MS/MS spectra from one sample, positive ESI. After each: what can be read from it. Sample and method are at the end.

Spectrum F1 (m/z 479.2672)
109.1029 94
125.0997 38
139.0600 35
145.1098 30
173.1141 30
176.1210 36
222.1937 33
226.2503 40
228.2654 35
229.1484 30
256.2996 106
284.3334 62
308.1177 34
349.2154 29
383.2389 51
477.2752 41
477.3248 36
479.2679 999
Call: Best ion formula, uncertain: C28H41NaO3P+. Another ion of the same compound would help confirm this. tR 482 s.

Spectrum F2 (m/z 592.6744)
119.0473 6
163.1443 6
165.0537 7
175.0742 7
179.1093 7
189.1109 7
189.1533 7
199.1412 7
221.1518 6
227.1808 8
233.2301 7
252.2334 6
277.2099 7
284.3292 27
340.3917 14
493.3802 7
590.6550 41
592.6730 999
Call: Composition C41H86N+; not identified further. This scan alone may not settle the call. tR 466 s.

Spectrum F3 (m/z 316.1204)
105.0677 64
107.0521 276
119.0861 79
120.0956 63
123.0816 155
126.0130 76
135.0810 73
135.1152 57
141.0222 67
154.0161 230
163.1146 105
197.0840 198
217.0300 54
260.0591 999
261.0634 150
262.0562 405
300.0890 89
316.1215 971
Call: [M+H]+ of C17H18ClN3O; best candidate, uncertain: Bumetrizole, Cc1cc(-n2nc3ccc(Cl)cc3n2)c(O)c(C(C)(C)C)c1. Likely class: Azoles. This scan alone may not settle the call. Estimated probability 0.57. tR 493 s.
Peak assignments: 119.0861 C9H11+; 123.0816 C8H11O+; 135.0810 C9H11O+; 141.0222 C6H6ClN2+; 154.0161 C6H5ClN3+; 197.0840 C10H14ClN2+; 260.0591 C13H11ClN3O+ (C4H8 lost); 300.0890 C16H15ClN3O+ (CH4 lost); 316.1215 C17H19ClN3O+ precursor
Candidates for C17H18ClN3O [M+H]+, with the chance of each: 57% Bumetrizole, Cc1cc(-n2nc3ccc(Cl)cc3n2)c(O)c(C(C)(C)C)c1; 43% none of these

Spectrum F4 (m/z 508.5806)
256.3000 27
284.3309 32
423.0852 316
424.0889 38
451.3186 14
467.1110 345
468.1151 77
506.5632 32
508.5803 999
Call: Ion C35H74N+, likely [M]+ of C35H74N; structure open. tR 485 s.

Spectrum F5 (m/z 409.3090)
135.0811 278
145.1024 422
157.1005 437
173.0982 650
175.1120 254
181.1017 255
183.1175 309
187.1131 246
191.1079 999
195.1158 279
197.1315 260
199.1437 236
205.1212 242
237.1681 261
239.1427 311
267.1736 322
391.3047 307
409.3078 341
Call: Best ion formula, uncertain: C28H41O2+. tR 478 s.

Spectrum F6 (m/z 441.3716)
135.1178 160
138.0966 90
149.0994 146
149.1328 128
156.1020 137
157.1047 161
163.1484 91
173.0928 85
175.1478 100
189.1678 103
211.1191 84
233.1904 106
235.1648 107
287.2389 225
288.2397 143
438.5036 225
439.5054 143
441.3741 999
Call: Best ion formula, uncertain: C30H49O2+. tR 491 s.

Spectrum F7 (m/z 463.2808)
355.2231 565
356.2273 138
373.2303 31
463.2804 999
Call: Best ion formula, uncertain: C28H40NaO4+. This scan alone may not settle the call. Estimated probability 0.78. tR 465 s.
Peak assignments: 355.2231 C21H32NaO3+; 463.2804 C28H40NaO4+ precursor
Candidates for C28H40O4 [M+Na]+, with the chance of each: 22% Jiangxienone, CC(C)C(C)C=CC(C)C1CCC2C(=CC(=O)OC3(C)CCC=CC3=O)C(=O)CCC21C; 78% none of these

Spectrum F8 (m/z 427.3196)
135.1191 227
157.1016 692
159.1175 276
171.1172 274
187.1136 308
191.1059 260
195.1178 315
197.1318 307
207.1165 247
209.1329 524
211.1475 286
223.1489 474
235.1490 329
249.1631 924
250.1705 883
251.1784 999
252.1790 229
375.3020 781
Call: Composition C28H43O3+; not identified further. This scan alone may not settle the call. tR 478 s.

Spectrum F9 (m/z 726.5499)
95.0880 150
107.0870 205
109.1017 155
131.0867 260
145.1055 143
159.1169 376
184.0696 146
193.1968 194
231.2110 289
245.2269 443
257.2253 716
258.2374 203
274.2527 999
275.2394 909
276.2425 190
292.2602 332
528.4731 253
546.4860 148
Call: Ion C41H76NO9+, likely [M+H]+ of C41H75NO9; structure open. tR 483 s.

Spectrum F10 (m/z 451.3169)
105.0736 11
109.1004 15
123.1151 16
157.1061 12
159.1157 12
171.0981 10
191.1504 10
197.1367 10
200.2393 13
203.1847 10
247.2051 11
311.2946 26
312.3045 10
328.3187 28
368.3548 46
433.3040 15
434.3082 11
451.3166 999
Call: Best ion formula, uncertain: C28H44NaO3+. Another ion of the same compound would help confirm this. tR 467 s.

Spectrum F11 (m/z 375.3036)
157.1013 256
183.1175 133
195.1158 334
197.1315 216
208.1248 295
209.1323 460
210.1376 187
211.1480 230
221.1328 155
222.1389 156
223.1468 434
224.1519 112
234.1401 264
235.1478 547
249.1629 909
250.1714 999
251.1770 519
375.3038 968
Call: Best ion formula, uncertain: C28H39+. This scan alone may not settle the call. Estimated probability 0.84. tR 476 s.
Peak assignments: 157.1013 C12H13+; 183.1175 C14H15+; 208.1248 C16H16+•; 209.1323 C16H17+; 211.1480 C16H19+; 221.1328 C17H17+; 234.1401 C18H18+•; 235.1478 C18H19+; 249.1629 C19H21+; 250.1714 C19H22+•; 375.3038 C28H39+ precursor

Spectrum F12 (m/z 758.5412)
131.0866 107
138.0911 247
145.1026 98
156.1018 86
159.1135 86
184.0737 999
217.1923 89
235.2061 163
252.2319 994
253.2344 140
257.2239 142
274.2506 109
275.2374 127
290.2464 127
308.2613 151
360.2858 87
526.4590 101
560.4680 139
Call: Fragments with one fitting formula: 131.0866 C10H11+. tR 467 s.

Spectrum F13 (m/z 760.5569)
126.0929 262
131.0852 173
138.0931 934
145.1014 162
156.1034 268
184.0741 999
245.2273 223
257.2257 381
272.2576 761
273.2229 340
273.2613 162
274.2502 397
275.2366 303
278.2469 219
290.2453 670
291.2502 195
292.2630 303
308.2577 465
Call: Fragments with one fitting formula: 145.1014 C11H13+, 131.0852 C10H11+. tR 475 s.

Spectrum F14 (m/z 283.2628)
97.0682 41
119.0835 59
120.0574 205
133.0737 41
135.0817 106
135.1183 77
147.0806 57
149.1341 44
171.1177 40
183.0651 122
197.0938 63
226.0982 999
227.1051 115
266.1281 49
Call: Best ion formula, uncertain: C18H35O2+. This scan alone may not settle the call. Much of the strong signal is not assigned to this ion. tR 470 s.

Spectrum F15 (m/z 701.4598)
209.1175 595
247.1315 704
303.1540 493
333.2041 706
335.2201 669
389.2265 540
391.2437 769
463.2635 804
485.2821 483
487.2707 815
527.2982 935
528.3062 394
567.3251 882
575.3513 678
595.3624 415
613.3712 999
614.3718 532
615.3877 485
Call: Formula candidates: C43H59F2N4O2+ 0.15. tR 469 s.

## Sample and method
Organism: Trachymyrmex septentrionalis fungus garden with fungus
MS platform: maXis
Study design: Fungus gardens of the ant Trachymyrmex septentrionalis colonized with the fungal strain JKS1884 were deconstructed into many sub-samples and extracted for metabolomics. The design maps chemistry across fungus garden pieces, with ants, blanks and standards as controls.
Sample: method: C18 reverse phase, ESI positive, maXis Q-TOF; strain: JKS1884; extract: dichloromethane-methanol 2:1; material: fungus garden
Data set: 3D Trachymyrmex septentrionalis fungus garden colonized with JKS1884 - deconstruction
